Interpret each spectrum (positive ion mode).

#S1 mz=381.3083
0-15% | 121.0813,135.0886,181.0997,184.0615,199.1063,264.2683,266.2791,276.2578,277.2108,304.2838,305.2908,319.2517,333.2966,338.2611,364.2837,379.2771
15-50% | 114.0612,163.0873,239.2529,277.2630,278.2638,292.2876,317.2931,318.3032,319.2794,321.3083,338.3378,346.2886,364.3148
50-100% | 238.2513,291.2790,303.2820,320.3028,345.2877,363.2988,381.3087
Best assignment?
Precursor loses NH3 to 364.2837, H2O to 363.2988, 2 H2O to 345.2877, CH2O2 + H2O to 317.2931. Formula candidates: C22H41N2O3+ 0.84. If right, neutral C22H40N2O3, [M+H]+. Assuming C22H41N2O3+: main product ions: 364.2837 C22H38NO3+, 363.2988 C22H39N2O2+, 345.2877 C22H37N2O+, 317.2931 C21H37N2+, 305.2908 C20H37N2+, 291.2790 C19H35N2+, 277.2630 C18H33N2+, 264.2683 C18H34N+, 238.2513 C16H32N+, 199.1063 C9H15N2O3+, 181.0997 C14H13+, 163.0873 C9H11N2O+. tR 6.6 min.

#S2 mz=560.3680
0-15% | 100.1097,111.1167,146.0915,184.0699,356.3195,461.2508,501.1649,503.2971,558.4637,560.3725 [C27H56NNaO7P+ (precursor)]
15-50% | 104.1056 [C5H14NO+],146.9798 [C2H5NaO4P+],355.3187 [C22H43O3+],502.2912 [C23H46NNaO7P+ loss of C4H10]
50-100% | 501.2950 [C24H47NaO7P+ loss of C3H9N]
What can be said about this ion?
Tentatively the lipid LPC 19:0 (C27H56NO7P, [M+Na]+). tR 6.7 min.

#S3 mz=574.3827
0-15% | 164.9933,184.0692,370.3368,513.2940,515.1890,517.3069,574.3790 [C28H58NNaO7P+ (precursor)]
15-50% | 104.1055 [C5H14NO+],146.9814 [C2H5NaO4P+],369.3322 [C23H45O3+],516.3113
50-100% | 515.3088 [C25H49NaO7P+ loss of C3H9N]
Annotation?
Ion C28H58NNaO7P+, likely [M+Na]+ of C28H58NO7P; structure open. Likely class: Glycerophospholipids. tR 6.6 min.

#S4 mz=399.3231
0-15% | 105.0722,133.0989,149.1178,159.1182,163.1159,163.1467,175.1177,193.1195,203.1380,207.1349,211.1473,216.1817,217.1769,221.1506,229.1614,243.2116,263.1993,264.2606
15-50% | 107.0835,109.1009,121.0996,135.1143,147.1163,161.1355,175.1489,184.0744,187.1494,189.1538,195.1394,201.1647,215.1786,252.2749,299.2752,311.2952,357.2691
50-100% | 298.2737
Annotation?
Ion formula probably C27H43O2+. tR 7.0 min.

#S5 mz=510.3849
0-15% | 98.9818,124.9969,181.0248 [C5H10O5P+],185.0724,240.0963 [C8H19NO5P+],339.2869,508.3728,510.3895 [C26H57NO6P+ (precursor)]
15-50% | 104.1046
50-100% | 184.0723 [C5H15NO4P+]
Best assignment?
Ion C26H57NO6P+, likely [M+H]+ of C26H56NO6P; structure open. Likely class: Glycerophospholipids. A better scan would help confirm this. tR 6.7 min.

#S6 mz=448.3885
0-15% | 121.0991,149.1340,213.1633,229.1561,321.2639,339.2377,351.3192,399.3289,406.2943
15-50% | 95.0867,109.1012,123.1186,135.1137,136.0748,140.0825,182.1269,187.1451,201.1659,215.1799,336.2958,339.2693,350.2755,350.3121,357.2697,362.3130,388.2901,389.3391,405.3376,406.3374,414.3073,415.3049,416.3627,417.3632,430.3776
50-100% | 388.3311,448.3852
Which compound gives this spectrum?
Precursor loses H2O to 430.3776, CH4O to 416.3627. Formula candidates: C27H50N3O2+ 0.81. If right, neutral C27H49N3O2, [M+H]+. Assuming C27H50N3O2+: fragment formulas: 430.3776 C27H48N3O+, 416.3627 C26H46N3O+, 406.3374 C24H44N3O2+, 389.3391 C26H45O2+, 388.3311 C24H42N3O+, 362.3130 C22H40N3O+, 350.3121 C21H40N3O+, 350.2755 C20H36N3O2+, 336.2958 C20H38N3O+, 215.1799 C16H23+, 213.1633 C16H21+, 187.1451 C9H19N2O2+, 182.1269 C9H16N3O+, 136.0748 C8H10NO+, 135.1137 C5H15N2O2+, 121.0991 C9H13+, 109.1012 C8H13+, 95.0867 C7H11+. tR 7.1 min.

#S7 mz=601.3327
0-15% | 98.9825 [H4O4P+],173.0215,199.0157,261.0349
15-50% | 155.0095 [C3H8O5P+],342.3046
50-100% | 341.3030 [C21H41O3+]
What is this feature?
Probably LPI 18:0, C27H53O12P, as [M+H]+. tR 6.8 min.

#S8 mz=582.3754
0-15% | 116.0699,120.0525,124.9945,136.0140,155.0077,162.1133 [C7H16NO3+],182.0311,184.0728,217.1600,218.1191,227.9653,240.0375,273.1638,293.2117,305.1234,315.1107,337.1846,339.3549,341.2635 [C20H37O4+],342.2315,342.2842,364.3107,364.3306,368.3233,379.3741,396.1050,463.2368,520.4147,566.4357,579.3932,579.4609,580.4006,580.4517
50-100% | 102.0529 [C4H8NO2+],144.1002 [C7H14NO2+],341.3044 [C21H41O3+]
Identity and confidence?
Probably LPS 22:0, C28H56NO9P, as [M+H]+. tR 6.8 min.

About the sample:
Source given for the study: animalia
Mass spectrometer: maXis
Preparation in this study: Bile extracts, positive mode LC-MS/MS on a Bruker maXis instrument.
Method: positive mode LC-MS/MS, maXis
Material: bile
Project: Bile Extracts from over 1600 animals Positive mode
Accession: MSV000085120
